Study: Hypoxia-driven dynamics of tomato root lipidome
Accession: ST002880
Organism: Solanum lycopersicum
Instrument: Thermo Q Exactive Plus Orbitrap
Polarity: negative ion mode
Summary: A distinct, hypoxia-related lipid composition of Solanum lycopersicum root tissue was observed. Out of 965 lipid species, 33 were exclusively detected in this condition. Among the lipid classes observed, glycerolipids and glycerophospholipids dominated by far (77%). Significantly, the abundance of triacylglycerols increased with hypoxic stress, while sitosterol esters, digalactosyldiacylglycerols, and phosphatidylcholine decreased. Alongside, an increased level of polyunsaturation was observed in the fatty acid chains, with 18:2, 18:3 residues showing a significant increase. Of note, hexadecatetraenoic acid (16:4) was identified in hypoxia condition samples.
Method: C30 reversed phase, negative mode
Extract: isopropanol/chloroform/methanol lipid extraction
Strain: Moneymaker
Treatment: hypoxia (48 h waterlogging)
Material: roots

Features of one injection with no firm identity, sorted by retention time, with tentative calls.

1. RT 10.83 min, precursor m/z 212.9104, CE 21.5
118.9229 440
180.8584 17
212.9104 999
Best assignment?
Reads as inorganic or metal-containing ion.

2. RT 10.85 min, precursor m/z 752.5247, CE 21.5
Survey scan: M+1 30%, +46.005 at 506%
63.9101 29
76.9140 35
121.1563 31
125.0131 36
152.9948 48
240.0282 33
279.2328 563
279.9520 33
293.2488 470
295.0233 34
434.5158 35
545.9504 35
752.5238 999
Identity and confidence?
Best ion formula, uncertain: C42H75NO8P-.
Peaks:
752.5238 = C42H75NO8P- precursor
293.2488 = C19H33O2-
279.2328 = C18H31O2-
240.0282 = C6H11NO7P-
152.9948 = C3H6O5P-

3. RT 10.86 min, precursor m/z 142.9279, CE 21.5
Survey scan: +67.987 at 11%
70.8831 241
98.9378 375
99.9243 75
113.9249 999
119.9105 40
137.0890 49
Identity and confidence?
Reads as inorganic or metal-containing ion.

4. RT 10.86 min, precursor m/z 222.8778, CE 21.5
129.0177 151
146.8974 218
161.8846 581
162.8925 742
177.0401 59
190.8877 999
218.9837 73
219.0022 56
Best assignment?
Reads as inorganic or metal-containing ion.

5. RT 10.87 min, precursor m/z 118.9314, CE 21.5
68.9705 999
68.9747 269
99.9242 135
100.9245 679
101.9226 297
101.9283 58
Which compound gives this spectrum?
Reads as inorganic or metal-containing ion. The spectrum may be mixed.

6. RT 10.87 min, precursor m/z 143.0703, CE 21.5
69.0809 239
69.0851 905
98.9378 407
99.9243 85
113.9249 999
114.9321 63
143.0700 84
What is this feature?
Reads as inorganic or metal-containing ion. A better scan would help confirm this. The spectrum may be mixed.

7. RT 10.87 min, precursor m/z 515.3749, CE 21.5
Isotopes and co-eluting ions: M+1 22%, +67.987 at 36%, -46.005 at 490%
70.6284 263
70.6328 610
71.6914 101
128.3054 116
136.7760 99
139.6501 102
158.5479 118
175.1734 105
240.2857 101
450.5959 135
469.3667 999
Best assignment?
Ion formula C32H51O5-; adduct and structure open. Much of the strong signal is not assigned to this ion.

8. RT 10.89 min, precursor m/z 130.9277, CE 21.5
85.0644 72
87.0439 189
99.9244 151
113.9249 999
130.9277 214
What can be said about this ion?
Reads as inorganic or metal-containing ion.

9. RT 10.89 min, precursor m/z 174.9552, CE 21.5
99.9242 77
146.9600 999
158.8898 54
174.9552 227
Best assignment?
Reads as inorganic or metal-containing ion. A better scan would help confirm this.

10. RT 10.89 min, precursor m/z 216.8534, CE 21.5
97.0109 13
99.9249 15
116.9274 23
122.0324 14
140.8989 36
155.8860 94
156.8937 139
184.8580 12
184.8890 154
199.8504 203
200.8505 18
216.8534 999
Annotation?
Reads as inorganic or metal-containing ion.

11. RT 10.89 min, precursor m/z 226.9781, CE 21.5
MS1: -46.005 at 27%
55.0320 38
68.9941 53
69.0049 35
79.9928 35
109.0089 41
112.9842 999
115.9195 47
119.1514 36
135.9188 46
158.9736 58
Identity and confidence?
Reads as inorganic or metal-containing ion.

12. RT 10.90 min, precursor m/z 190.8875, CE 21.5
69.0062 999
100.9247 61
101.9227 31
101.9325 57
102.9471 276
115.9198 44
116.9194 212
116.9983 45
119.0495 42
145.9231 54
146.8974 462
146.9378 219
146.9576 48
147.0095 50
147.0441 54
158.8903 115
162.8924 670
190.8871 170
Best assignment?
Reads as inorganic or metal-containing ion. A better scan would help confirm this. The spectrum may be mixed.

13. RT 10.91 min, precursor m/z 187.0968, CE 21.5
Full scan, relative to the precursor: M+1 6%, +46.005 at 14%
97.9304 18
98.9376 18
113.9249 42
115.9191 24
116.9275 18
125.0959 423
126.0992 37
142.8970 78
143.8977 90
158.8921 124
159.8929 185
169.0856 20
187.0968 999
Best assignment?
Reads as inorganic or metal-containing ion. A better scan would help confirm this.

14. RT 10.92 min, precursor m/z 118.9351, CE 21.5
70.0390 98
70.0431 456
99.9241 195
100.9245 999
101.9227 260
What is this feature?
Reads as inorganic or metal-containing ion. A better scan would help confirm this. The spectrum may be mixed.

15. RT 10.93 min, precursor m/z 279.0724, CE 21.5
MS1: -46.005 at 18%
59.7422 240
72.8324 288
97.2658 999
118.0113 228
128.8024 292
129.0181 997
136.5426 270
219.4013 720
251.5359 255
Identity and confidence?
Best ion formula, uncertain: C10H15O9-. A better scan would help confirm this.
